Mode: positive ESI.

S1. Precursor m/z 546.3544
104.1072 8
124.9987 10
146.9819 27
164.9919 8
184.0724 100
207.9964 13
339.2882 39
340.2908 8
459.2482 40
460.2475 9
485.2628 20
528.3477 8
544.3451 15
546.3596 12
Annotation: Ion C28H53NO7P+, likely [M+H]+ of C28H52NO7P; structure open. Likely class: Glycerophospholipids. Estimated probability 0.95. Retention 389 s.
Assigned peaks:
  m/z 104.1072 C5H14NO+
  m/z 124.9987 C2H6O4P+
  m/z 184.0724 C5H15NO4P+
  m/z 339.2882 C21H39O3+
  m/z 546.3596 precursor

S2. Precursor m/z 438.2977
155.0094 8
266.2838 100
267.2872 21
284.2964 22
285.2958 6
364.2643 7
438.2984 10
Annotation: Tentatively the lipid LPE O-16:1 (C21H44NO6P, [M+H]+). This scan alone may not settle the call. Estimated probability 0.56. Retention 393 s.
Assigned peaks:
  m/z 155.0094 C3H8O5P+
  m/z 266.2838 C18H36N+ loss of C3H9O6P
  m/z 438.2984 precursor

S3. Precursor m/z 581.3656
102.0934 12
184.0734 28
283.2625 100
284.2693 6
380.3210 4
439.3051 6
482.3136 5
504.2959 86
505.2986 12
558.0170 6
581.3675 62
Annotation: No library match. No formula scored well. Retention 402 s.

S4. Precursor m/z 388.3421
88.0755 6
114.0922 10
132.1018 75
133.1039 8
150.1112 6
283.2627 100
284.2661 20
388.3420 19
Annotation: Likely 2-[bis(2-hydroxyethyl)amino]ethyl hexadecanoate, CCCCCCCCCCCCCCCC(=O)OCCN(CCO)CCO or a close isomer (C22H45NO4, [M+H]+). Likely class: Fatty Acyls. Estimated probability 0.71. Retention 402 s.
Chance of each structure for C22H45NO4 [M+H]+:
  0.71 2-[bis(2-hydroxyethyl)amino]ethyl hexadecanoate, CCCCCCCCCCCCCCCC(=O)OCCN(CCO)CCO
  0.29 other
Assigned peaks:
  m/z 88.0755 C4H10NO+
  m/z 114.0922 C6H12NO+
  m/z 132.1018 C6H14NO2+
  m/z 283.2627 C18H35O2+ loss of C4H11NO2
  m/z 388.3420 precursor

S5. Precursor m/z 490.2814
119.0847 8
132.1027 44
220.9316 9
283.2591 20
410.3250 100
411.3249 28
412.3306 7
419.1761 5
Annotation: Ion C22H45NNaO7S+, likely [M+Na]+ of C22H45NO7S; structure open. Another ion of the same compound would help confirm this. Estimated probability 0.87. Retention 414 s.
Assigned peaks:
  m/z 119.0847 C9H11+
  m/z 132.1027 C6H14NO2+
  m/z 410.3250 C22H45NNaO4+ loss of SO3

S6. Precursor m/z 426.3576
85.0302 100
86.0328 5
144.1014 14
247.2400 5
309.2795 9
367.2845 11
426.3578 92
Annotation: Composition C25H48NO4+; not identified further. This scan alone may not settle the call. Retention 419 s.

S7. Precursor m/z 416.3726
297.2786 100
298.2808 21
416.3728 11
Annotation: Ion C24H50NO4+, likely [M]+ of C24H50NO4; structure open. Estimated probability 0.82. Retention 425 s.
Chance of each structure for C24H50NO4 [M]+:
  0.13 CCCCCCCCCCCCCCCCC(=O)OCC[N+](C)(CCO)CCO (in silico)
  0.87 other
Assigned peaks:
  m/z 297.2786 C19H37O2+ loss of C5H13NO2
  m/z 416.3728 precursor

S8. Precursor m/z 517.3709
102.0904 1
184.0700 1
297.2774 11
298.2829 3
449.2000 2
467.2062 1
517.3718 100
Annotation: Ion formula probably C26H54NaO8+. Another ion of the same compound would help confirm this. Retention 431 s.

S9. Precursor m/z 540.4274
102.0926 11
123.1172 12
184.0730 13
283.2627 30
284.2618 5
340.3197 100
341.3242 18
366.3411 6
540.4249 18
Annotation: Ion C31H58NO6+, likely [M+H]+ of C31H57NO6; structure open. Likely class: Fatty Acyls. Estimated probability 0.81. Retention 440 s.
Chance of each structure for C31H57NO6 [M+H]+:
  0.23 CCCCCCCCCCCCCCCC(=O)OCCN1C(C)(C)CC(OC(=O)CCC(=O)O)CC1(C)C (in silico)
  0.77 other
Assigned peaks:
  m/z 123.1172 C9H15+
  m/z 184.0730 C9H12O4+•
  m/z 283.2627 C18H35O2+
  m/z 340.3197 C21H42NO2+
  m/z 540.4249 precursor

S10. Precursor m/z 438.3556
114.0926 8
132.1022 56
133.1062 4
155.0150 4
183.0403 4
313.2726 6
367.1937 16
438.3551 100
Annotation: Ion C24H49NNaO4+, likely [M+Na]+ of C24H49NO4; structure open. This scan alone may not settle the call. Estimated probability 0.73. Retention 441 s.
Chance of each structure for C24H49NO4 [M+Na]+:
  0.37 CCCCCCCCCCCCCCCCCC(=O)OCCN(CCO)CCO
  0.63 other
Assigned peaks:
  m/z 132.1022 C6H14NO2+
  m/z 313.2726 C19H37O3+ loss of C5H12NNaO
  m/z 438.3551 precursor

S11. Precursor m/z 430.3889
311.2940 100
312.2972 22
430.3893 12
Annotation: [M]+ of C25H52NO4; a weak lead is bis(2-hydroxyethyl)-methyl-(2-octadecanoyloxyethyl)azanium, CCCCCCCCCCCCCCCCCC(=O)OCC[N+](C)(CCO)CCO or something close to it. Estimated probability 0.62. Retention 444 s.
Chance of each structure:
  0.62 bis(2-hydroxyethyl)-methyl-(2-octadecanoyloxyethyl)azanium, CCCCCCCCCCCCCCCCCC(=O)OCC[N+](C)(CCO)CCO as [M]+
  0.04 2-(2-prop-2-enoxyethoxy)ethyl octadecanoate, C=CCOCCOCCOC(=O)CCCCCCCCCCCCCCCCC as [M+NH4]+
  0.03 2-[2-[2-(methylamino)ethoxy]ethoxy]ethyl octadecanoate, CCCCCCCCCCCCCCCCCC(=O)OCCOCCOCCNC as [M+H]+
  0.31 other
Assigned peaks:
  m/z 311.2940 C20H39O2+ loss of C5H13NO2
  m/z 430.3893 precursor

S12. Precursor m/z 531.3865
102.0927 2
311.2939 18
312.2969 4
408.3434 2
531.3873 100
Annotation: Ion formula probably C27H56NaO8+. Likely class: Organooxygen compounds. Another ion of the same compound would help confirm this. Estimated probability 0.72. Retention 452 s.
Assigned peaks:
  m/z 311.2939 C20H39O2+
  m/z 531.3873 precursor

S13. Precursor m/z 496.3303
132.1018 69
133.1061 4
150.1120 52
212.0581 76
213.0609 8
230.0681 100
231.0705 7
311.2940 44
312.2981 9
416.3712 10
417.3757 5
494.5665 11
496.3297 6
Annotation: Ion C24H50NO7S+, likely [M+H]+ of C24H49NO7S; structure open. Estimated probability 0.93. Retention 452 s.
Chance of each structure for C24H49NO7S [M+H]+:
  0.21 CCCCCCCCCCCCCCCCCC(=O)OCCN(CCO)CCOS(=O)(=O)O (in silico)
  0.79 other
Assigned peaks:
  m/z 132.1018 C6H14NO2+
  m/z 150.1120 C6H16NO3+
  m/z 212.0581 C6H14NO5S+
  m/z 311.2940 C20H39O2+ loss of C4H11NO5S
  m/z 496.3297 precursor

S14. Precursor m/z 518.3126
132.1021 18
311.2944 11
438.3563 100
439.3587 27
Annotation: Ion C24H49NNaO7S+, likely [M+Na]+ of C24H49NO7S; structure open. Estimated probability 0.89. Retention 452 s.
Chance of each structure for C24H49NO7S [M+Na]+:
  0.21 CCCCCCCCCCCCCCCCCC(=O)OCCN(CCO)CCOS(=O)(=O)O (in silico)
  0.79 other
Assigned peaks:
  m/z 132.1021 C6H14NO2+
  m/z 311.2944 C20H39O2+
  m/z 438.3563 C24H49NNaO4+ loss of SO3

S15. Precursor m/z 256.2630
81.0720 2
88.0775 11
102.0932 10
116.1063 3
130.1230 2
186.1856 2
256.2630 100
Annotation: Composition C16H34NO+; not identified further. This scan alone may not settle the call. Retention 463 s.

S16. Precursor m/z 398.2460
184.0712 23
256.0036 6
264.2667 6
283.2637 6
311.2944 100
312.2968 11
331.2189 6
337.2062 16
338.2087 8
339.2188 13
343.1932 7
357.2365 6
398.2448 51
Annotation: Ion formula probably C26H33NNaO+. Another ion of the same compound would help confirm this. Much of the strong signal is not assigned to this ion. Retention 464 s.

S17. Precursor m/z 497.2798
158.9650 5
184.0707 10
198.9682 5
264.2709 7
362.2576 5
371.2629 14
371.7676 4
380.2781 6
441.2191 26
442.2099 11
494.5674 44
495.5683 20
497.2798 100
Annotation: Ion formula probably C24H41N4O5S+. This scan alone may not settle the call. Retention 467 s.

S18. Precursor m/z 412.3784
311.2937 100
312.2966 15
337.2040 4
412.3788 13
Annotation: Ion formula probably C25H50NO3+. Another ion of the same compound would help confirm this. Estimated probability 0.74. Retention 468 s.
Assigned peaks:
  m/z 311.2937 C20H39O2+ loss of C5H11NO
  m/z 412.3788 precursor

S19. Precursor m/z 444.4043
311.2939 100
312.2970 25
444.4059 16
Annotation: Ion formula probably C26H54NO4+. Estimated probability 0.68. Retention 472 s.
Chance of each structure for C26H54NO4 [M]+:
  0.11 CCCCCCCCCCCCCCCCCC(=O)OCC[N+](C)(C)CCOCCO (in silico)
  0.89 other
Assigned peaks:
  m/z 311.2939 C20H39O2+ loss of C6H15NO2
  m/z 444.4059 precursor

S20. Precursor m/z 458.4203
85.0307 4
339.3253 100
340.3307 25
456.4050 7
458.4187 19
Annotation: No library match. Formula candidates: C27H56NO4+ (55% of fragment height). Retention 490 s.

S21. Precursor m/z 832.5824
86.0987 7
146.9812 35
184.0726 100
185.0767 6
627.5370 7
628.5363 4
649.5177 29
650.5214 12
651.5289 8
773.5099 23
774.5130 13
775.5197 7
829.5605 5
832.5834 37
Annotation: Ion formula probably C46H84NNaO8P+. Likely class: Glycerophospholipids. Estimated probability 0.61. Retention 500 s.
Assigned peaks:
  m/z 146.9812 C2H5NaO4P+
  m/z 773.5099 C43H75NaO8P+ loss of C3H9N
  m/z 832.5834 precursor

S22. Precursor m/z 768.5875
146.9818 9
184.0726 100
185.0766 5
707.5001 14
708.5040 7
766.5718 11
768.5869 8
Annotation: Tentatively the lipid PC O-36:4 (C44H82NO7P, [M+H]+). This scan alone may not settle the call. Estimated probability 0.69. Retention 505 s.
Assigned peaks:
  m/z 184.0726 C5H15NO4P+
  m/z 768.5869 precursor

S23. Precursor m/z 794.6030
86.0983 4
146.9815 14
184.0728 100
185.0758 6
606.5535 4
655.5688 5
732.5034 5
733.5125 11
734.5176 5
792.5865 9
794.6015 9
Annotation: Ion formula probably C46H85NO7P+. Likely class: Glycerophospholipids. Estimated probability 0.63. Retention 515 s.
Assigned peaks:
  m/z 184.0728 C5H15NO4P+
  m/z 794.6015 precursor

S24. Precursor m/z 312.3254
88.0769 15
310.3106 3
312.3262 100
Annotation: Composition C20H42NO+; not identified further. This scan alone may not settle the call. Retention 529 s.

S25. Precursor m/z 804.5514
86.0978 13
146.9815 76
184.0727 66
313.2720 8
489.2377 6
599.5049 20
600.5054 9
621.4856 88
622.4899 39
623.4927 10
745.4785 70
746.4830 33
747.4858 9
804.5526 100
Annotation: Tentatively the lipid PC 36:4 (C44H80NO8P, [M+Na]+). Estimated probability 0.61. Retention 542 s.
Assigned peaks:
  m/z 146.9815 C2H5NaO4P+
  m/z 489.2377 C25H39NaO6P+
  m/z 745.4785 C41H71NaO8P+ loss of C3H9N
  m/z 804.5526 precursor

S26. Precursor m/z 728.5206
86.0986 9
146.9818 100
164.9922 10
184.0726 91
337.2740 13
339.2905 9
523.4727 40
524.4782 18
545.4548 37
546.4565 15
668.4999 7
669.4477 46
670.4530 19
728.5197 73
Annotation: Ion formula probably C38H76NNaO8P+. Likely class: Glycerophospholipids. Estimated probability 0.71. Retention 545 s.
Assigned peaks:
  m/z 146.9818 C2H5NaO4P+
  m/z 164.9922 C2H7NaO5P+
  m/z 337.2740 C21H37O3+
  m/z 523.4727 C33H63O4+
  m/z 669.4477 C35H67NaO8P+ loss of C3H9N
  m/z 728.5197 precursor

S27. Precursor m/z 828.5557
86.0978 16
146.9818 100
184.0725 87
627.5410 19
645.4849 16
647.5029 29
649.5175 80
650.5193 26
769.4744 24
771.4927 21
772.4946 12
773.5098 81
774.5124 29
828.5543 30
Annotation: Ion formula probably C46H80NNaO8P+. Estimated probability 0.53. Retention 546 s.
Assigned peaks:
  m/z 146.9818 C2H5NaO4P+
  m/z 647.5029 C43H67O4+ loss of C3H13NNaO4P
  m/z 771.4927 C43H73NaO8P+ loss of C3H7N
  m/z 828.5543 precursor

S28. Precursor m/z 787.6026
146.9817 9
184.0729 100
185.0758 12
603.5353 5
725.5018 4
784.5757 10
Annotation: Composition C44H85NO8P+; not identified further. Likely class: Glycerophospholipids. The selected precursor is its M+1 isotope peak. Estimated probability 0.95. Retention 549 s.

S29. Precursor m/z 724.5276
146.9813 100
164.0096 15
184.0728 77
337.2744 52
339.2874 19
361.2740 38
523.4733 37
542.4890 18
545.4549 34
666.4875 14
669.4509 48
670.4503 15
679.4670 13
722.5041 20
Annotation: Ion formula probably C41H75NO7P+. Estimated probability 0.69. Retention 549 s.
Assigned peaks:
  m/z 164.0096 C4H7NO4P+
  m/z 184.0728 C5H15NO4P+
  m/z 337.2744 C21H37O3+
  m/z 361.2740 C23H37O3+
  m/z 523.4733 C33H63O4+
  m/z 545.4549 C35H61O4+ loss of C6H14NO3P
  m/z 679.4670 C39H68O7P+ loss of C2H7N

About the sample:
Sample origin: Mus musculus
MS platform: impact
Preparation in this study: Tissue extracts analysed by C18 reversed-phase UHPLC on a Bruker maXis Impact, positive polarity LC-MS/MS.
Material: cervix
Method: C18 RP-UHPLC positive maXis Impact
Treatment: Candida colonization
